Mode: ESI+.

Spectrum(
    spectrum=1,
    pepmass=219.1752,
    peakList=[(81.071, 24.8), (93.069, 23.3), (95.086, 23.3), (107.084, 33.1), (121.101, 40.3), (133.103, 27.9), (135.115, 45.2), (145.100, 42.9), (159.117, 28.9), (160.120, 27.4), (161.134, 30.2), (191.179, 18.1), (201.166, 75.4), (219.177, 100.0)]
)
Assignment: Fragments with one fitting formula: 159.117 C12H15+, 145.100 C11H13+, 121.101 C9H13+, 95.086 C7H11+. RT 482 s.

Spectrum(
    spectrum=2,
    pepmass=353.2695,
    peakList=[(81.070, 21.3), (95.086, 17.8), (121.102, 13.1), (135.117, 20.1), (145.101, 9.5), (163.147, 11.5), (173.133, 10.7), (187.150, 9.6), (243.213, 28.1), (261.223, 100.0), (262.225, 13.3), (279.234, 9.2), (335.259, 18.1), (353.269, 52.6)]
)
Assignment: Ion formula C21H37O4+; adduct and structure open. This scan alone may not settle the call. RT 483 s.

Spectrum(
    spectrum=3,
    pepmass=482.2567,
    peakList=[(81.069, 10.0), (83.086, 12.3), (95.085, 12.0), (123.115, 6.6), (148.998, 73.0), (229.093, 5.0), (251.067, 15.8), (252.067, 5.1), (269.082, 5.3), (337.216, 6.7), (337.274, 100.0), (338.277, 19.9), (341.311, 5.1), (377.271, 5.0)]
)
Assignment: Fragments with one fitting formula: 95.085 C7H11+, 83.086 C6H11+. RT 481 s.

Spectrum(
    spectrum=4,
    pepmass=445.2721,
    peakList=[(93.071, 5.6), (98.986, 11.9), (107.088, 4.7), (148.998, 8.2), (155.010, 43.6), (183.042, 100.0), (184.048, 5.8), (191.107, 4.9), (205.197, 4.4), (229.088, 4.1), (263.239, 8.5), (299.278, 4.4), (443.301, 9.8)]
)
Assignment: Tentative composition C23H42O6P+. This ion alone may not settle the call. RT 474 s.
Assigned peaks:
191.107: C12H15O2+
183.042: C5H12O5P+
155.010: C3H8O5P+

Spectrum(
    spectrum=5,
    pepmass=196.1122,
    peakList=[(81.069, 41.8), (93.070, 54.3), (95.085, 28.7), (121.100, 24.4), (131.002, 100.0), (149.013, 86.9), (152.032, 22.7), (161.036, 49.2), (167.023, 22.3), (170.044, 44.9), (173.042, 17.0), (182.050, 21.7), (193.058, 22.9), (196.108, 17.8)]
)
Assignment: Unknown. RT 484 s.

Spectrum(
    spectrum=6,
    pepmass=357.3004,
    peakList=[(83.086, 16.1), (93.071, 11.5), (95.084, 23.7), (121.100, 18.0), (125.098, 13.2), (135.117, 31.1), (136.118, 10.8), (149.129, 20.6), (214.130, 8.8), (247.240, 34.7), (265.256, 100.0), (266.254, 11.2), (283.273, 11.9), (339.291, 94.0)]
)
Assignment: Ion formula C21H41O4+; adduct and structure open. This scan alone may not settle the call. RT 472 s.

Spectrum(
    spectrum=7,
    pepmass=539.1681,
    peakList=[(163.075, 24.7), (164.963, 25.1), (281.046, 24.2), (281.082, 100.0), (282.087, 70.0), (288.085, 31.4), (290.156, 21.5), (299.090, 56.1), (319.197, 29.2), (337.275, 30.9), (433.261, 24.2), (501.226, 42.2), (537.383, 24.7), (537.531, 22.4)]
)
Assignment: Tentative composition C30H28NaO8+. This scan alone may not settle the call. RT 480 s.

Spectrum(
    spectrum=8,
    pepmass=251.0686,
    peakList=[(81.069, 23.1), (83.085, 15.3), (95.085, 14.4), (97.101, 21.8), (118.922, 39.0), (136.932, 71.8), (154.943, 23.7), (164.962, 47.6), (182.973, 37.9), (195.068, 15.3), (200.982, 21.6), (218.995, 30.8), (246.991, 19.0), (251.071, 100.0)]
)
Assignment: Fragments with one fitting formula: 97.101 C7H13+. RT 481 s.

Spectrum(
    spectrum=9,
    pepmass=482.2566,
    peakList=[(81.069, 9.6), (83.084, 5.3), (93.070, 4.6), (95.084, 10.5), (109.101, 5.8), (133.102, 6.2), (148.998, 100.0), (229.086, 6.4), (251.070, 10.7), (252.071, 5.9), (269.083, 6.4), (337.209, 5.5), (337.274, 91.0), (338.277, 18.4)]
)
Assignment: Fragments with one fitting formula: 109.101 C8H13+, 81.069 C6H9+. RT 480 s.

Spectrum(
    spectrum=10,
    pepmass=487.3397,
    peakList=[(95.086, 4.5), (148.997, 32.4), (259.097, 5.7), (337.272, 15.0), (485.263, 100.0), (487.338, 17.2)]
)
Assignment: Tentative composition C30H47O5+. This scan alone may not settle the call. Much of the strong signal is not assigned to this ion. RT 473 s.

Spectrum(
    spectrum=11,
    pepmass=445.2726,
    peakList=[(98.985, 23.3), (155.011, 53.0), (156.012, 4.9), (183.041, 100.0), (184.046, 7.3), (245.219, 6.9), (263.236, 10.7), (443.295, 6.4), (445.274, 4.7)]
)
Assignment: Tentative composition C22H41N2O5S+. This scan alone may not settle the call. RT 475 s.

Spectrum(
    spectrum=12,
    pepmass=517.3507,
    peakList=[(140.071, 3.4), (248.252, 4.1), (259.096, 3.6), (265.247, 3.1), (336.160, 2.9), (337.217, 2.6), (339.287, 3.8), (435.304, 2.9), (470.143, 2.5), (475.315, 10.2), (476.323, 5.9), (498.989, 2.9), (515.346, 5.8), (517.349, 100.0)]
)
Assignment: Fragments with one fitting formula: 140.071 C7H10NO2+. RT 480 s.

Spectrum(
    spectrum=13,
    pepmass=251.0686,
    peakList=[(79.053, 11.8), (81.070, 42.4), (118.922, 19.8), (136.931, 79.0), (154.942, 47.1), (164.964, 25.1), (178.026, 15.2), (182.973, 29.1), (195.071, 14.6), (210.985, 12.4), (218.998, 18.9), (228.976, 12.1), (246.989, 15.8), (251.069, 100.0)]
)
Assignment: Tentative composition C14H12NaO3+. Much of the strong signal is not assigned to this ion. RT 482 s.

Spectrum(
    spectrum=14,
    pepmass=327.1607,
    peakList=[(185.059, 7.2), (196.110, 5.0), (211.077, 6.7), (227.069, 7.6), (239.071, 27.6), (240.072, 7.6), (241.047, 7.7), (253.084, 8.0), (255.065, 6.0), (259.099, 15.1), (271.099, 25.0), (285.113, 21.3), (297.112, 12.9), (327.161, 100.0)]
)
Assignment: Ion formula C20H23O4+; adduct and structure open. This scan alone may not settle the call. RT 484 s.

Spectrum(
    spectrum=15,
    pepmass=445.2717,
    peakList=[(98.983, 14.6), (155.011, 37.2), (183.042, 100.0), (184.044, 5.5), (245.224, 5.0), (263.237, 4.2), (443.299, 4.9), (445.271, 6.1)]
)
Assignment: Tentative composition C23H42O6P+. This ion alone may not settle the call. RT 476 s.
Assigned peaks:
445.271: C23H42O6P+ precursor
263.237: C18H31O+
183.042: C5H12O5P+
155.011: C3H8O5P+
98.983: H4O4P+

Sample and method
Source: Citrus sinensis
Acquired on: maXis 4G
Preparation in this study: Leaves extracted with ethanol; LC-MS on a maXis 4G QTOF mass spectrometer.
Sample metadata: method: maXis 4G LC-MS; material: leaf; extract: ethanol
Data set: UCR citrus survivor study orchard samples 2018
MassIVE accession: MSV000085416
